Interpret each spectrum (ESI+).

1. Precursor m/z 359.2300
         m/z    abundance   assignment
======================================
      84.047           10
      84.080           44    C5H10N+
      85.046           12
      86.096          100    C5H12N+
     110.071           26    C5H8N3+
     112.085           14
     118.066           14     C8H8N+
     122.071           19    C6H8N3+
     129.101           31
     130.065           11     C9H8N+
     130.101           13
     133.059           10
     143.072           11
     146.060           13    C9H8NO+
     169.098           23 C8H13N2O2+
     185.166           35 C10H21N2O+
     186.060           12
     186.178           11
     188.069           39
     189.076           10   C8H13O5+
     199.182           59 C11H23N2O+
     201.195           10 C11H25N2O+
     205.095           33
     226.163           16
     227.175           38 C12H23N2O2+
     229.126           11
     342.199           10
     357.209           37
Best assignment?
C16H31N4O5+; most likely C16H30N4O5 as [M+H]+. No structure assigned. Likely class: Polypeptides. This scan alone may not settle the call. Retention 1.5 min.
Possible structures for C16H30N4O5 [M+H]+ (probability): 0.05 Ile-Leu-Asn, CCC(C)C(N)C(=O)NC(CC(C)C)C(=O)NC(CC(N)=O)C(=O)O; 0.04 Leu-Ile-Asn, CCC(C)C(NC(=O)C(N)CC(C)C)C(=O)NC(CC(N)=O)C(=O)O; 0.04 Leu-Leu-Asn, CC(C)CC(N)C(=O)NC(CC(C)C)C(=O)NC(CC(N)=O)C(=O)O; 0.03 Ile-Ile-Asn, CCC(C)C(N)C(=O)NC(C(=O)NC(CC(N)=O)C(=O)O)C(C)CC; 0.84 not listed

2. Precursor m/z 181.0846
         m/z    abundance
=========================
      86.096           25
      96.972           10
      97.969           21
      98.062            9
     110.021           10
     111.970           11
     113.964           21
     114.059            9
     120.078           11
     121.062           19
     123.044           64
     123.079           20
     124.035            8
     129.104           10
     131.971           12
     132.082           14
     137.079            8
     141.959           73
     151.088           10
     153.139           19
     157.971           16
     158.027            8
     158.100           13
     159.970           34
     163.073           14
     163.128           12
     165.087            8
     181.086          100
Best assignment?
Likely inorganic or metal-containing ion. This scan alone may not settle the call. Retention 1.6 min.

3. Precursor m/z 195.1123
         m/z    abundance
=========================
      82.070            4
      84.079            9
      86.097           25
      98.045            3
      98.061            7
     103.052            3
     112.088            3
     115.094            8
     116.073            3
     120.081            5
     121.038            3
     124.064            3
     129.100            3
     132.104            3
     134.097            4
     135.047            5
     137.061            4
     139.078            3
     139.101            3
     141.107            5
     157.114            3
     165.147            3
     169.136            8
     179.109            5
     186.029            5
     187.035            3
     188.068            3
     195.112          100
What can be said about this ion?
Ion formula probably C10H15N2O2+. This scan alone may not settle the call. Retention 1.5 min.

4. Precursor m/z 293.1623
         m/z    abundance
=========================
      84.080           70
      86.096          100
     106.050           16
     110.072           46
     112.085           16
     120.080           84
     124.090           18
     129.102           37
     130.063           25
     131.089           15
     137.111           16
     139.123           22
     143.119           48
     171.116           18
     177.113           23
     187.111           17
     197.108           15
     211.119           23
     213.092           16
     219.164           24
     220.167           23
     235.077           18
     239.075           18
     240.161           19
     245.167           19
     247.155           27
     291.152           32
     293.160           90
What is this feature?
Losses from the precursor: CH2O2 to 247.155. By mass alone: 139.123 C8H15N2+, 120.080 C8H10N+, 106.050 C3H8NO3+, 86.096 C5H12N+, 84.080 C5H10N+. Formula candidates: C14H21N4O3+ (score 0.16, explains 61%). Retention 1.5 min.

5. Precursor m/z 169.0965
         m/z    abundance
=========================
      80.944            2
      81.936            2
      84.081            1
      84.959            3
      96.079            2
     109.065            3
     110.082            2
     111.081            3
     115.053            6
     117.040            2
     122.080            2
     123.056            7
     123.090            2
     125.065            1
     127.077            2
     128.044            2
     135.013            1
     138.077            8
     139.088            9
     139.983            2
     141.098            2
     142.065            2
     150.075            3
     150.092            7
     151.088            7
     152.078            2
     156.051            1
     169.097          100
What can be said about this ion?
Ion formula probably C8H13N2O2+. This scan alone may not settle the call. Retention 1.5 min.

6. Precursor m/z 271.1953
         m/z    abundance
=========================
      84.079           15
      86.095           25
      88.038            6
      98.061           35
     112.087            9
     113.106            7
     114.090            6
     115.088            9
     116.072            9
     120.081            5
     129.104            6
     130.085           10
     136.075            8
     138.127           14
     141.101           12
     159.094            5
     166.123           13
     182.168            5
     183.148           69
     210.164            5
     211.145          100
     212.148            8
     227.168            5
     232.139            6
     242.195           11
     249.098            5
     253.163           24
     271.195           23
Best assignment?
By mass alone: 138.127 C9H16N+. Retention 1.5 min.

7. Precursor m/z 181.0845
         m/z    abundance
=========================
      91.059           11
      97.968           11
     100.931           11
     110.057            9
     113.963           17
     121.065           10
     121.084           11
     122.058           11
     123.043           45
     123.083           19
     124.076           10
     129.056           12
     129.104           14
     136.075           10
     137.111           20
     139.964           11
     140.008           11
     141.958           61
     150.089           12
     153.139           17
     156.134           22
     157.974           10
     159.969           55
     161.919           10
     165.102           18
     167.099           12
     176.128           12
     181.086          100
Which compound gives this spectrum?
Likely inorganic or metal-containing ion. This scan alone may not settle the call. Retention 1.5 min.

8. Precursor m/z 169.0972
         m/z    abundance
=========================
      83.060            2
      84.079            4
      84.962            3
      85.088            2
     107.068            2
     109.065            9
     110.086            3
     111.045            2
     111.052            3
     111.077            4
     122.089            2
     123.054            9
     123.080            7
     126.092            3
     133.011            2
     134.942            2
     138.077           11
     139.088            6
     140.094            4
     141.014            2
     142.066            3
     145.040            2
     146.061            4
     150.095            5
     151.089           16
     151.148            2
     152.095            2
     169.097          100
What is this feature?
C8H13N2O2+; most likely C8H12N2O2 as [M+H]+. No structure assigned. Retention 1.5 min.

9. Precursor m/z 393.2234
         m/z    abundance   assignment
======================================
      84.082           19    C5H10N+
      86.097           17    C5H12N+
      96.083           10
     115.052            9
     118.065           27     C8H8N+
     129.102           10  C6H13N2O+
     132.081            9    C9H10N+
     144.079           16
     146.061           23    C9H8NO+
     147.076           16 C5H11N2O3+
     150.059            9
     150.098           10
     188.071          100 C11H10NO2+
     189.075           29
     192.076           10
     205.097           76 C11H13N2O2+
     206.103           10
     209.028           11
     210.114            9 C11H16NO3+
     230.135           19
     231.172           10 C11H23N2O3+
     234.136           12
     309.182           44 C16H25N2O4+ (loss of CH8O4)
     310.183           13
     357.205           44 C17H29N2O6+ (loss of 2 H2O)
     358.208           10
     375.213           24 C17H31N2O7+ (loss of H2O)
     391.155           12
Best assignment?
Ion formula probably C17H33N2O8+. This scan alone may not settle the call. Retention 1.5 min.

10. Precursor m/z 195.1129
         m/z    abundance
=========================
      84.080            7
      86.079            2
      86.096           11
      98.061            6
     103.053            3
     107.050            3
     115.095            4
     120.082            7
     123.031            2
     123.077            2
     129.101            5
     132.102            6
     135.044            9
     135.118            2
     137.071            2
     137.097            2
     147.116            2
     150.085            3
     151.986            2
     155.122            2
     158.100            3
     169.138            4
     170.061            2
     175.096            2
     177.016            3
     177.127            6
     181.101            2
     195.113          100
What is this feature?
Ion formula probably C10H15N2O2+. Retention 1.5 min.

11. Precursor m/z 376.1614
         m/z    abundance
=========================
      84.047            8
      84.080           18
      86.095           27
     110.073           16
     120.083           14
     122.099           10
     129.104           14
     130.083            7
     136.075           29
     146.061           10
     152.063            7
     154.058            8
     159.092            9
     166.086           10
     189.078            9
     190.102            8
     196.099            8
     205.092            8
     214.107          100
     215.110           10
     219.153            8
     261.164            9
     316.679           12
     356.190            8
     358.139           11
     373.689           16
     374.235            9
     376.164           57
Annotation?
Losses from the precursor: C6H10O5 to 214.107. By mass alone: 159.092 C10H11N2+, 84.080 C5H10N+. Retention 1.5 min.

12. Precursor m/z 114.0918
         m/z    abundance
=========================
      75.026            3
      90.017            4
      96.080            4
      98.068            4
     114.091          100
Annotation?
C6H12NO+; most likely C6H11NO as [M+H]+. No structure assigned. Retention 1.5 min.

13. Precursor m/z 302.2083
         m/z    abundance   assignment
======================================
      84.079           22
      86.097          100    C5H12N+
      87.057            7
      94.067            7
     110.072           25    C5H8N3+
     127.084            6
     129.101            8
     130.084           13
     143.122            9
     149.059            8
     159.089           14
     165.045            8
     175.120            7
     185.169           33
     186.169            7
     189.130            8
     199.160            7
     199.182           29
     209.129            7 C11H17N2O2+ (loss of C3H11NO2)
     213.165            9
     227.171           13
     227.195            8
     228.175            7
     245.129           15
     268.159            7
     270.133            8
     290.182            7
     300.139           10
What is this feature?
Ion formula probably C14H28N3O4+. This scan alone may not settle the call. Retention 1.5 min.
Possible structures for C14H27N3O4 [M+H]+ (probability): 0.11 Leu-Ile-Gly, CCC(C)C(NC(=O)C(N)CC(C)C)C(=O)NCC(=O)O; 0.06 Ile-Gly-Ile, CCC(C)C(N)C(=O)NCC(=O)NC(C(=O)O)C(C)CC; 0.06 Leu-Val-Ala, CC(C)CC(N)C(=O)NC(C(=O)NC(C)C(=O)O)C(C)C; 0.77 not listed

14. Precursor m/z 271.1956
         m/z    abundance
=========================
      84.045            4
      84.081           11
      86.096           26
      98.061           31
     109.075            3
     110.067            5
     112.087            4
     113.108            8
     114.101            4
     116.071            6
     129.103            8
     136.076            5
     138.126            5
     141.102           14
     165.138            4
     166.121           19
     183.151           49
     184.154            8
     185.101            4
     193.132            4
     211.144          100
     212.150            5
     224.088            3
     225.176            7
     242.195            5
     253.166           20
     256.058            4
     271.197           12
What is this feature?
By mass alone: 113.108 C6H13N2+, 86.096 C5H12N+, 84.081 C5H10N+. Retention 1.6 min.

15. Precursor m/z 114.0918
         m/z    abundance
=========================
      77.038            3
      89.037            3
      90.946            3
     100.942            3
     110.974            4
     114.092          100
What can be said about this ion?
Ion formula C6H12NO+; adduct and structure open. Retention 1.5 min.

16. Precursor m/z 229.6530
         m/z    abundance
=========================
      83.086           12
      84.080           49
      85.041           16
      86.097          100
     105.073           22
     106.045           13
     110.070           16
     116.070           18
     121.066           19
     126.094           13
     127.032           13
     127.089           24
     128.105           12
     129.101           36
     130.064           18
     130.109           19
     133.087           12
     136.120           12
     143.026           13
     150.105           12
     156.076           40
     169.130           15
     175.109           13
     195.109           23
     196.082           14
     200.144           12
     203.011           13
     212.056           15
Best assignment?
Unknown. Retention 1.5 min.

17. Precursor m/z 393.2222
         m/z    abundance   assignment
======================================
      84.080           17    C5H10N+
      85.029           10    C4H5O2+
      86.096           31    C5H12N+
      88.038           19   C3H6NO2+
     116.072           10  C5H10NO2+
     120.080           23    C8H10N+
     128.105           14
     129.101           16
     132.080           10
     146.063           10
     150.090           11
     164.107           14  C10H14NO+
     188.071           28 C11H10NO2+
     198.111           10
     205.100           14    C16H13+
     216.117           13
     217.134           11
     230.138           22 C11H20NO4+
     231.104           11
     231.169           30
     309.180          100 C16H25N2O4+ (loss of CH8O4)
     310.186           18
     357.203           64 C17H29N2O6+ (loss of 2 H2O)
     358.215           16
     375.221           23
     376.217           12
     391.205           17
     393.219           24  precursor
What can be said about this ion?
Ion formula probably C17H33N2O8+. This scan alone may not settle the call. Retention 1.5 min.

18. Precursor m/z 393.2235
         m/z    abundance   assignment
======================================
      84.081           29    C5H10N+
      86.095           23
      98.095           14
     102.054           13
     111.079           18
     129.099           22
     143.076           15
     146.060           44    C9H8NO+
     147.074           31
     150.093           13
     159.086           15
     188.072          100 C11H10NO2+
     189.073           15
     205.096           62
     223.064           14
     225.043           12
     226.062           19
     227.042           12
     230.140           29 C11H20NO4+
     231.149           18 C14H19N2O+
     231.170           30 C11H23N2O3+
     309.182           78 C16H25N2O4+ (loss of CH8O4)
     339.190           17
     357.209           70
     358.207           19
     373.201           13
     375.213           51 C17H31N2O7+ (loss of H2O)
     393.218           21
Annotation?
Ion formula probably C17H33N2O8+. This scan alone may not settle the call. Retention 1.5 min.

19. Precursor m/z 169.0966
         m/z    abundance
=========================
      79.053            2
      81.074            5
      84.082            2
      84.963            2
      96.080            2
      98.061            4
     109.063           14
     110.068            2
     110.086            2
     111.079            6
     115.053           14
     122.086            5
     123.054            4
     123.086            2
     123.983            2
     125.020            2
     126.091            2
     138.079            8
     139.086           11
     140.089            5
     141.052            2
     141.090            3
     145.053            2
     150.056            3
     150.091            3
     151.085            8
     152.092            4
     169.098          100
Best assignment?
Ion formula probably C8H13N2O2+. This scan alone may not settle the call. Retention 1.5 min.

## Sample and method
Sample origin: Slackia isoflavoniconvertens
Instrument: maXis
Preparation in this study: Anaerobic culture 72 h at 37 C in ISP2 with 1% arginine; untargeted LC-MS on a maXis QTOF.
Strain: OB21GAM31
Method: maXis
Time: 72 h
Setting: anaerobic, 37 C
Medium: ISP2 with 1% arginine
Study: UCSF E lenta cultures of 30 isolates
Accession: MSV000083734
